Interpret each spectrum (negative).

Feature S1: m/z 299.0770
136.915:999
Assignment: The ion is C13H15O8-. This scan alone may not settle the call. Some main peaks are unassigned, so the spectrum may be mixed. tR 34.8 min. Energy setting: 35.

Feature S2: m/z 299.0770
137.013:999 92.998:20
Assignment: The ion is C13H15O8-. This scan alone may not settle the call. Some main peaks are unassigned, so the spectrum may be mixed. tR 34.9 min. Energy setting: 35.

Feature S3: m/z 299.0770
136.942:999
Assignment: The ion is C13H15O8-. This scan alone may not settle the call. Some main peaks are unassigned, so the spectrum may be mixed. tR 34.9 min. Energy setting: 35.

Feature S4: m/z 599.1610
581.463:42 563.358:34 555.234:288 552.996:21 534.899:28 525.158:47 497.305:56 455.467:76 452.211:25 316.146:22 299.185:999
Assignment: Ion formula probably C26H31O16-. This scan alone may not settle the call. tR 34.6 min. Energy setting: 35.

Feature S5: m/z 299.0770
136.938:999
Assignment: The ion is C13H15O8-. This scan alone may not settle the call. Some main peaks are unassigned, so the spectrum may be mixed. tR 34.6 min. Energy setting: 35.

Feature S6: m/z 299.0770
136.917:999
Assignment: Ion formula probably C13H15O8-. May be an in-source fragment. Some main peaks are unassigned, so the spectrum may be mixed. tR 34.5 min. Energy setting: 35.

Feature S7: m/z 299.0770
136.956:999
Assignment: The ion is C13H15O8-. This scan alone may not settle the call. Some main peaks are unassigned, so the spectrum may be mixed. tR 34.8 min. Energy setting: 35.

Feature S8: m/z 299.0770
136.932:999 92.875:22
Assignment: The ion is C13H15O8-. This scan alone may not settle the call. Some main peaks are unassigned, so the spectrum may be mixed. tR 34.6 min. Energy setting: 35.

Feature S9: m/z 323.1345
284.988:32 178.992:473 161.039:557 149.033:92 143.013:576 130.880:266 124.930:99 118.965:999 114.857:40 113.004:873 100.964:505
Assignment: The ion is C13H23O9-. This scan alone may not settle the call. Some main peaks are unassigned, so the spectrum may be mixed. tR 34.9 min. Energy setting: 35.

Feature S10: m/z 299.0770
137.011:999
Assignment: The ion is C13H15O8-. This scan alone may not settle the call. tR 34.7 min. Energy setting: 35.

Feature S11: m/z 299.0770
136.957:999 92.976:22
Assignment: The ion is C13H15O8-. This scan alone may not settle the call. Some main peaks are unassigned, so the spectrum may be mixed. tR 34.7 min. Energy setting: 35.

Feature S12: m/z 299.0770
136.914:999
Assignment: The ion is C13H15O8-. This scan alone may not settle the call. Some main peaks are unassigned, so the spectrum may be mixed. tR 34.7 min. Energy setting: 35.

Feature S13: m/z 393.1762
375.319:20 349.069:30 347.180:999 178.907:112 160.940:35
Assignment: The ion is C17H29O10-. This scan alone may not settle the call. Some main peaks are unassigned, so the spectrum may be mixed. tR 34.5 min. Energy setting: 35.

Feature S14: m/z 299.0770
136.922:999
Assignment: The ion is C13H15O8-. This scan alone may not settle the call. Some main peaks are unassigned, so the spectrum may be mixed. tR 34.8 min. Energy setting: 35.

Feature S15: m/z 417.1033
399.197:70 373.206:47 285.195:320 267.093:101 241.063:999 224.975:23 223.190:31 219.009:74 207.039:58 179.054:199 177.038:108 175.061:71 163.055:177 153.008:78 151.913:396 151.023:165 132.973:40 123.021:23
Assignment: The ion is C17H21O12-. This scan alone may not settle the call. Some main peaks are unassigned, so the spectrum may be mixed. tR 34.8 min. Energy setting: 35.

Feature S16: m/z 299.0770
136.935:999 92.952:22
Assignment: Ion formula probably C13H15O8-. May be an in-source fragment. Some main peaks are unassigned, so the spectrum may be mixed. tR 34.6 min. Energy setting: 35.

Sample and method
Listed for the study as a whole: Petroselinum crispum, blank sample
Instrument: LTQ-FT (Thermo Fisher Scientific)
Run details: organism: Petroselinum crispum; cultivar: Paramount; treatment: cultivation shelf grown
Data set: LC-MS analysis of parsley
Accession: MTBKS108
